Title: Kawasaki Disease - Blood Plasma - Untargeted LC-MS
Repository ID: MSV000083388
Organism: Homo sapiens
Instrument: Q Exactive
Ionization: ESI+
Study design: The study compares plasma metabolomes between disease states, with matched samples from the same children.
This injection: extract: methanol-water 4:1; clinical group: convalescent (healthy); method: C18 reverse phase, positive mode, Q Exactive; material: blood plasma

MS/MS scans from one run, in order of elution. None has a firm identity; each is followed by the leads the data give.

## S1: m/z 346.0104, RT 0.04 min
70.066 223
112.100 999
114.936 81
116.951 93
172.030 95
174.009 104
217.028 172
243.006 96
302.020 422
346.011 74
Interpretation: Losses from the precursor: CO2 to 302.020. Fragments with one fitting formula: 70.066 C4H8N+. Often a marker: 70.066 (proline immonium); isomers are possible. Formula: undetermined. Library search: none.

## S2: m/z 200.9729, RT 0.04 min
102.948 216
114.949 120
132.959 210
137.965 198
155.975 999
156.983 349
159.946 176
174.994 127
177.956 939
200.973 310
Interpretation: Reads as inorganic or metal-containing ion. Estimated probability 0.80.

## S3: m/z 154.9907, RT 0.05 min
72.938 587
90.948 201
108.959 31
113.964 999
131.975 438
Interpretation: Reads as inorganic or metal-containing ion. Estimated probability 0.80.

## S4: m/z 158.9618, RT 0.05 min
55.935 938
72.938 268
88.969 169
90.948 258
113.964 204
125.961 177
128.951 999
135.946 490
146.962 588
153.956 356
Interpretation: Reads as inorganic or metal-containing ion. Estimated probability 0.80.

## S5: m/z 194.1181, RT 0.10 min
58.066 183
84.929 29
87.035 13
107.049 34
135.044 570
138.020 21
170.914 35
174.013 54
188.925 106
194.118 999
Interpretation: C11H16NO2+; most likely C11H16NO2 as [M]+. No structure assigned. Estimated probability 0.78.
Possible structures for C11H16NO2 [M]+ (probability): (4-carboxyphenyl)methyl-trimethylazanium, C[N+](C)(C)Cc1ccc(C(=O)O)cc1: 0.48; (3-carboxyphenyl)methyl-trimethylazanium, C[N+](C)(C)Cc1cccc(C(=O)O)c1: 0.03; other: 0.49
Peak formulas, by exact mass: 58.066 = C3H8N+; 107.049 = C7H7O+; 135.044 = C8H7O2+; 194.118 = precursor

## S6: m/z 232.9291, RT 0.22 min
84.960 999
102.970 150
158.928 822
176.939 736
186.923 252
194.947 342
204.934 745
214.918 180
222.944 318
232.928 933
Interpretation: Reads as inorganic or metal-containing ion. Estimated probability 0.80.

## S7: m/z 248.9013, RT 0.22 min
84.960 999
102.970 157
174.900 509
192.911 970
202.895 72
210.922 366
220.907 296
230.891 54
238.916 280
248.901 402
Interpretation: Reads as inorganic or metal-containing ion. Estimated probability 0.80.

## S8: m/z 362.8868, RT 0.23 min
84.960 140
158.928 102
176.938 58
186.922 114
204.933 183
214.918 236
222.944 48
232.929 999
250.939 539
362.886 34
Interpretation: Reads as inorganic or metal-containing ion. Estimated probability 0.80.

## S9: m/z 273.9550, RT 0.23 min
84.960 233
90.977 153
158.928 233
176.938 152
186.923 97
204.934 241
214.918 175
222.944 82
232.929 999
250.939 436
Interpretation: Reads as inorganic or metal-containing ion. Estimated probability 0.80.

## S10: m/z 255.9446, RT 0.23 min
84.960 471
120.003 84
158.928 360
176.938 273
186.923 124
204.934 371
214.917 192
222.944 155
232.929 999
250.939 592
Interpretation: Reads as inorganic or metal-containing ion. Estimated probability 0.80.

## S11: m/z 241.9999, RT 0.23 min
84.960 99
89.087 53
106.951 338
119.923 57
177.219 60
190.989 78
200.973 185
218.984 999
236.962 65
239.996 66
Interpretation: Reads as inorganic or metal-containing ion. Estimated probability 0.80.

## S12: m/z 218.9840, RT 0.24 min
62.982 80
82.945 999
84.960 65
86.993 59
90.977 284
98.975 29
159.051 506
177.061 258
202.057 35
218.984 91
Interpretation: Reads as inorganic or metal-containing ion. This scan alone may not settle the call. Estimated probability 0.78.

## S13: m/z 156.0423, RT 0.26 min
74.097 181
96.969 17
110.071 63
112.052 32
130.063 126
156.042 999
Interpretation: Losses from the precursor: CO2 to 112.052. Formula: undetermined. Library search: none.

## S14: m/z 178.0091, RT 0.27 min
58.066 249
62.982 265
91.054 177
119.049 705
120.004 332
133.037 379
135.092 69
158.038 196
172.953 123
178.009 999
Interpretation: Formula: undetermined. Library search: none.

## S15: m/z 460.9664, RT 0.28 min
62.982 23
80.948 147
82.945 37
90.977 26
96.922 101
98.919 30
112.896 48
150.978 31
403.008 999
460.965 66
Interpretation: Reads as inorganic or metal-containing ion. Estimated probability 0.80.

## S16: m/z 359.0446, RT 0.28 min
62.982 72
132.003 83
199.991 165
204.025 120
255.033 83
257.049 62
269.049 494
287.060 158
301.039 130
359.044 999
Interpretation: Tentative formulas, best first: C15H11N4O5S+ 0.35. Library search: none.

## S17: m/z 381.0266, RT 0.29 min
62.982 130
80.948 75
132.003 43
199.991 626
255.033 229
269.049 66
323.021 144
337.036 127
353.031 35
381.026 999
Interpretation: Tentative composition C14H10ClF4N2O4+. Estimated probability 0.64.
Possible structures for C14H9ClF4N2O4 [M+H]+ (probability): flufenpyr, Cc1c(C(F)(F)F)cnn(-c2cc(OCC(=O)O)c(Cl)cc2F)c1=O: 0.23; other: 0.77
Peak formulas, by exact mass: 255.033 = C11H9ClFN2O2+; 269.049 = C12H9F2NO4+•; 323.021 = C12H8ClF4N2O2+; 337.036 = C13H10ClF4N2O2+; 353.031 = C13H10ClF4N2O3+; 381.026 = precursor

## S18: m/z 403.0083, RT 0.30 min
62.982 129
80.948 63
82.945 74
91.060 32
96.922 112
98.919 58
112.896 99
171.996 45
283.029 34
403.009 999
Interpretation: Reads as inorganic or metal-containing ion. Estimated probability 0.80.

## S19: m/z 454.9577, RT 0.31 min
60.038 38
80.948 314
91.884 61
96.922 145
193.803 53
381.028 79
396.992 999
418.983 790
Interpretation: Reads as inorganic or metal-containing ion. Estimated probability 0.80.

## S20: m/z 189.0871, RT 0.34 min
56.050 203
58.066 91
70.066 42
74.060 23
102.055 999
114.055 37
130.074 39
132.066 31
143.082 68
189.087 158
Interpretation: C7H13N2O4+; most likely C7H12N2O4 as [M+H]+. No structure assigned. Estimated probability 0.88.
Possible structures for C7H12N2O4 [M+H]+ (probability): 2-[3-(carboxymethyl)imidazolidin-1-yl]acetic acid, O=C(O)CN1CCN(CC(=O)O)C1: 0.37; other: 0.63
Peak formulas, by exact mass: 56.050 = C3H6N+; 58.066 = C3H8N+; 70.066 = C4H8N+; 102.055 = C4H8NO2+; 143.082 = C6H11N2O2+; 189.087 = precursor

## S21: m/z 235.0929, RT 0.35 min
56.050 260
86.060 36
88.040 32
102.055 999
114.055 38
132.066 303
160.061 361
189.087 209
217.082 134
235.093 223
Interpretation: Likely Ethylenediaminetriacetic acid, O=C(O)CNCCN(CC(=O)O)CC(=O)O (C8H14N2O6, [M+H]+). Estimated probability 0.71.
Possible structures for C8H14N2O6 [M+H]+ (probability): Ethylenediaminetriacetic acid, O=C(O)CNCCN(CC(=O)O)CC(=O)O: 0.71; other: 0.29
Peak formulas, by exact mass: 56.050 = C3H6N+; 102.055 = C4H8NO2+; 132.066 = C5H10NO3+; 160.061 = C6H10NO4+; 189.087 = C7H13N2O4+; 217.082 = C8H13N2O5+; 235.093 = precursor

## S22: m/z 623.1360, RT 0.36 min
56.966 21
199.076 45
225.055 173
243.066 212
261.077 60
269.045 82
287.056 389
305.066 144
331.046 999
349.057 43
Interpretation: Tentative formulas, best first: C38H23O9+ 0.45. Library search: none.

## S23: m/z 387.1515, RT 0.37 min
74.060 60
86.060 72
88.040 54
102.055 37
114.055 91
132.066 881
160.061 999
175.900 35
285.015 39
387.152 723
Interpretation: Fragments with one fitting formula: 132.066 C5H10NO3+, 114.055 C5H8NO2+, 88.040 C3H6NO2+, 86.060 C4H8NO+, 74.060 C3H8NO+. Tentative formulas, best first: C15H23N4O8+ 0.40. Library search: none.

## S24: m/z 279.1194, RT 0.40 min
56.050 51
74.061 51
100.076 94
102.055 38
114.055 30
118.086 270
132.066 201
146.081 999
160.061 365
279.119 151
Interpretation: Likely Hydroxyethylethylenediaminetriacetic acid, O=C(O)CN(CCO)CCN(CC(=O)O)CC(=O)O (C10H18N2O7, [M+H]+). Estimated probability 0.80.
Possible structures for C10H18N2O7 [M+H]+ (probability): Hydroxyethylethylenediaminetriacetic acid, O=C(O)CN(CCO)CCN(CC(=O)O)CC(=O)O: 0.80; other: 0.20
Peak formulas, by exact mass: 56.050 = C3H6N+; 74.061 = C3H8NO+; 100.076 = C5H10NO+; 118.086 = C5H12NO2+; 132.066 = C5H10NO3+; 146.081 = C6H12NO3+; 160.061 = C6H10NO4+; 279.119 = precursor

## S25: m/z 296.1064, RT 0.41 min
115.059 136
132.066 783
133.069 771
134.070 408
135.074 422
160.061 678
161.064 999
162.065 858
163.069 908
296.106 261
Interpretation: Fragments with one fitting formula: 132.066 C5H10NO3+. Formula: undetermined. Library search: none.

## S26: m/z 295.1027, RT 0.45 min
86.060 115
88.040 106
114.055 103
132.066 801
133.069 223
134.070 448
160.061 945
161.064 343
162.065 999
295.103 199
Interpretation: Fragments with one fitting formula: 132.066 C5H10NO3+, 114.055 C5H8NO2+, 88.040 C3H6NO2+, 86.060 C4H8NO+. Formula: undetermined. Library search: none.

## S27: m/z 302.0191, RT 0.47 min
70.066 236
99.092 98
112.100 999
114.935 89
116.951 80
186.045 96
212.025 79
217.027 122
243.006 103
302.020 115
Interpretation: Fragments with one fitting formula: 99.092 C5H11N2+, 70.066 C4H8N+. Often a marker: 70.066 (proline immonium); isomers are possible. Formula: undetermined. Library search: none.

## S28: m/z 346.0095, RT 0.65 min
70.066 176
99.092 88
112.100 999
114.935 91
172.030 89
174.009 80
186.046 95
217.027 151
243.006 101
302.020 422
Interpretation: Losses from the precursor: CO2 to 302.020. Fragments with one fitting formula: 99.092 C5H11N2+, 70.066 C4H8N+. Often a marker: 70.066 (proline immonium); isomers are possible. Formula: undetermined. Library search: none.

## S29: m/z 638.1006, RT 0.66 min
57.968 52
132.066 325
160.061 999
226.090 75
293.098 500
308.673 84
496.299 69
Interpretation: Tentative formulas, best first: C26H24NO18+ 0.51; C30H24NO13S+ 0.10. If right, neutral C26H20O18, [M+NH4]+. Under C26H24NO18+: peaks explained: 293.098 C22H13O+, 160.061 C6H10NO4+. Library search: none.

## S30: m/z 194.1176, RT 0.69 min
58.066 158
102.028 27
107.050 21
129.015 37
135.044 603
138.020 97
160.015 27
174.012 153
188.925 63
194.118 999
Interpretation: C11H16NO2+; most likely C11H16NO2 as [M]+. No structure assigned. Estimated probability 0.78.
Possible structures for C11H16NO2 [M]+ (probability): (4-carboxyphenyl)methyl-trimethylazanium, C[N+](C)(C)Cc1ccc(C(=O)O)cc1: 0.48; (3-carboxyphenyl)methyl-trimethylazanium, C[N+](C)(C)Cc1cccc(C(=O)O)c1: 0.03; other: 0.49
Peak formulas, by exact mass: 58.066 = C3H8N+; 135.044 = C8H7O2+; 194.118 = precursor

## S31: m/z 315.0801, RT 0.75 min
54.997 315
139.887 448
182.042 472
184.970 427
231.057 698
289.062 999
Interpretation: Ion formula C10H16N2NaO8+; adduct and structure open. This ion alone may not settle the call.

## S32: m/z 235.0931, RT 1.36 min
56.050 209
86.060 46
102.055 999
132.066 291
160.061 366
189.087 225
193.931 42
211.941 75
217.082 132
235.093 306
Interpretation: Likely Ethylenediaminetriacetic acid, O=C(O)CNCCN(CC(=O)O)CC(=O)O (C8H14N2O6, [M+H]+). Estimated probability 0.71.
Possible structures for C8H14N2O6 [M+H]+ (probability): Ethylenediaminetriacetic acid, O=C(O)CNCCN(CC(=O)O)CC(=O)O: 0.71; other: 0.29
Peak formulas, by exact mass: 56.050 = C3H6N+; 86.060 = C4H8NO+; 102.055 = C4H8NO2+; 132.066 = C5H10NO3+; 160.061 = C6H10NO4+; 189.087 = C7H13N2O4+; 217.082 = C8H13N2O5+; 235.093 = precursor

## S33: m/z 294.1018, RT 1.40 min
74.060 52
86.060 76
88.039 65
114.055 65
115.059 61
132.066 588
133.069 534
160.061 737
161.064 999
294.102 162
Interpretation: Tentative composition C10H17N2O8+. What was isolated is the M+1 isotope of that ion.

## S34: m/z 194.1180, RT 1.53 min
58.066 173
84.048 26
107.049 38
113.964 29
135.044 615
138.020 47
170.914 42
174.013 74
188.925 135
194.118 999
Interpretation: C11H16NO2+; most likely C11H16NO2 as [M]+. No structure assigned. Estimated probability 0.78.
Possible structures for C11H16NO2 [M]+ (probability): (4-carboxyphenyl)methyl-trimethylazanium, C[N+](C)(C)Cc1ccc(C(=O)O)cc1: 0.48; (3-carboxyphenyl)methyl-trimethylazanium, C[N+](C)(C)Cc1cccc(C(=O)O)c1: 0.03; other: 0.49
Peak formulas, by exact mass: 58.066 = C3H8N+; 107.049 = C7H7O+; 135.044 = C8H7O2+; 194.118 = precursor
